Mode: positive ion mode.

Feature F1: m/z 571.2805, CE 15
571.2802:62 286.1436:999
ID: Possibly a dimer of the ion at 286.1436. Tentative formulas, best first: C34H39N2O6+ (43% of fragment height).

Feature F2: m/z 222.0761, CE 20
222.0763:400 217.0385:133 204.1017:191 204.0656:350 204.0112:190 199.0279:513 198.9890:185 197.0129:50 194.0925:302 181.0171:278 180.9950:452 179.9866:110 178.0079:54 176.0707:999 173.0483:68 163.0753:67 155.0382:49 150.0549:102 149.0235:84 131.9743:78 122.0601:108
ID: C11H12NO4+; most likely C11H11NO4 as [M+H]+. No structure assigned.

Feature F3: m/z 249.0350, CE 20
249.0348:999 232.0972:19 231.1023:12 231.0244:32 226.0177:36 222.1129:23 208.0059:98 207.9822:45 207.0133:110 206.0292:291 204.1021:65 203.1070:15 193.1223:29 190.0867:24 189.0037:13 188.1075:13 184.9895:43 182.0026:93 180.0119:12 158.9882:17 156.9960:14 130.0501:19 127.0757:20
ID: Losses from the precursor: H2O to 231.0244, HNCO to 206.0292.

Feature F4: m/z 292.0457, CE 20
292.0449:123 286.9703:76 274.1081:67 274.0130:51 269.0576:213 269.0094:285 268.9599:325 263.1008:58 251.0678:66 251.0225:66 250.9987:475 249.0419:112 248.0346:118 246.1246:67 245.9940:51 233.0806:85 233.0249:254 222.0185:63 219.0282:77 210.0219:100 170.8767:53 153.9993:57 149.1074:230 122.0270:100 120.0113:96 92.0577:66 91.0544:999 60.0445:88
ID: Low-mass fragments fit 91.0544 C7H7+, 60.0445 C2H6NO+.

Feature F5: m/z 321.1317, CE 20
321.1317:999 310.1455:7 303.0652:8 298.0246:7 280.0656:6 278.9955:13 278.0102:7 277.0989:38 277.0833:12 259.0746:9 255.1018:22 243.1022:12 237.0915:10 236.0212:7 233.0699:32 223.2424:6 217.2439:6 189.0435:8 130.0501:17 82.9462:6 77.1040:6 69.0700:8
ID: Composition C12H26KO7+; not identified further. This ion alone may not settle the call.

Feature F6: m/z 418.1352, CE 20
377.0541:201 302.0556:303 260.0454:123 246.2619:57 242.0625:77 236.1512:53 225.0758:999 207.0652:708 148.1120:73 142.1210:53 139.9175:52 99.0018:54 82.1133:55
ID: C17H24NO11+; most likely C17H20O11 as [M+NH4]+. No structure assigned. A better scan would help confirm this.

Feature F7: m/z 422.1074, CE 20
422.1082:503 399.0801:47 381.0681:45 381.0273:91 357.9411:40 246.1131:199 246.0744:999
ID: Tentative formulas, best first: C19H20NO10+ (42% of fragment height). Losses from the precursor: C6H8O6 to 246.0744.

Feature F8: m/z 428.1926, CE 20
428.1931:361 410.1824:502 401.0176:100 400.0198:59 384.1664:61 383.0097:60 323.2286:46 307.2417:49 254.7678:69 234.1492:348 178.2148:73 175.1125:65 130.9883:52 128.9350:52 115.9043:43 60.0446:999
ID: Tentative formulas, best first: C20H30NO9+ (50% of fragment height). Top candidate: [M+H]+ of C20H29NO9. Losses from the precursor: H2O to 410.1824. Low-mass fragments fit 60.0446 C2H6NO+.

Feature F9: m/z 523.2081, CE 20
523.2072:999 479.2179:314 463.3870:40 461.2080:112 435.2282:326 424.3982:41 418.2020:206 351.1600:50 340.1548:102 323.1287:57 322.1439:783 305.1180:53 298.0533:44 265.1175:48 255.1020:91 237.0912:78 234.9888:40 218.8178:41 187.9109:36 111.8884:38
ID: Tentative formulas, best first: C28H31N2O8+ (71% of fragment height). Top candidate: [M+H]+ of C28H30N2O8. Losses from the precursor: CO2 to 479.2179.

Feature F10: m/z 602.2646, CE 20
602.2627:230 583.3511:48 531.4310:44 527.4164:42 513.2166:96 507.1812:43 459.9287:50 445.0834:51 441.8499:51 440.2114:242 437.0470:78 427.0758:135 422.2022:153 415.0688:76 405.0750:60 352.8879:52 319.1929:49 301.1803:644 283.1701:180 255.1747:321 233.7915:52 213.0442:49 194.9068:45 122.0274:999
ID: Best ion formula, uncertain: C28H44NO11S+.

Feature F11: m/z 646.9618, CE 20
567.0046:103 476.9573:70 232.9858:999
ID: Likely inorganic or metal-containing ion.

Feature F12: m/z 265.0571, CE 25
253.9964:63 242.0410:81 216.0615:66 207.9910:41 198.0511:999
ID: Tentative formulas, best first: C10H9N4O5+ (52% of fragment height). Top candidate: [M+H]+ of C10H8N4O5.

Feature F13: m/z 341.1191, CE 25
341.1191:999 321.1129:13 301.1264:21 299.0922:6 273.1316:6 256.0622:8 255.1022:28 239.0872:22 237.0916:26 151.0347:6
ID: Tentative formulas, best first: C20H18FO4+ (56% of fragment height). Losses from the precursor: HF to 321.1129.

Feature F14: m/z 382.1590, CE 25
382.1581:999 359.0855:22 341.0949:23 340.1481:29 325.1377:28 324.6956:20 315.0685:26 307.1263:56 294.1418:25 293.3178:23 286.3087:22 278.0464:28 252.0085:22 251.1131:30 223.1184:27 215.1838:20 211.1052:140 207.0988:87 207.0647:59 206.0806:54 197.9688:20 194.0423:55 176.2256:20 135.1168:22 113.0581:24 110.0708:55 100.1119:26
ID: Best ion formula, uncertain: C15H25N3NaO7+.

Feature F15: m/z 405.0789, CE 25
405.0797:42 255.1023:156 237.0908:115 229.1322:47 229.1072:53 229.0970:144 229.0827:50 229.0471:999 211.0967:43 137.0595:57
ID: Best ion formula, uncertain: C17H18NaO10+. This ion alone may not settle the call.

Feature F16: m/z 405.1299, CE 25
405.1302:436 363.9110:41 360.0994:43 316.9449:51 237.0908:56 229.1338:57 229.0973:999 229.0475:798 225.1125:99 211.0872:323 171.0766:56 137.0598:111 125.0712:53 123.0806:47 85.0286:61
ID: Losses from the precursor: C6H8O6 to 229.0973. Low-mass fragments fit 171.0766 C7H11N2O3+, 125.0712 C6H9N2O+, 85.0286 C4H5O2+.

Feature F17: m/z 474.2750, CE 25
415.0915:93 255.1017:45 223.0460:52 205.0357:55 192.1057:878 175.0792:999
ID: No annotation.

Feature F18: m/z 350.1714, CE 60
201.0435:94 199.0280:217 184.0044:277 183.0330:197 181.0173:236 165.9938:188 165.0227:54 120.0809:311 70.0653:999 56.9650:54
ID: C17H24N3O5+; most likely C17H23N3O5 as [M+H]+. No structure assigned.

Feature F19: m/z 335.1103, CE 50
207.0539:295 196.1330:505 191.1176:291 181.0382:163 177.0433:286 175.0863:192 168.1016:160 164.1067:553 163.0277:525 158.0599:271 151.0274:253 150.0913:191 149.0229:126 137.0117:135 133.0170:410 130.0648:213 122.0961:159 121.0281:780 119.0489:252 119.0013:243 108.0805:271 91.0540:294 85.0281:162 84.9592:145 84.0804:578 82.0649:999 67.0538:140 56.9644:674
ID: Low-mass fragments fit 158.0599 C10H8NO+, 119.0489 C8H7O+, 108.0805 C7H10N+, 91.0540 C7H7+, 82.0649 C5H8N+.

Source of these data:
Study organism: Homo sapiens
Project: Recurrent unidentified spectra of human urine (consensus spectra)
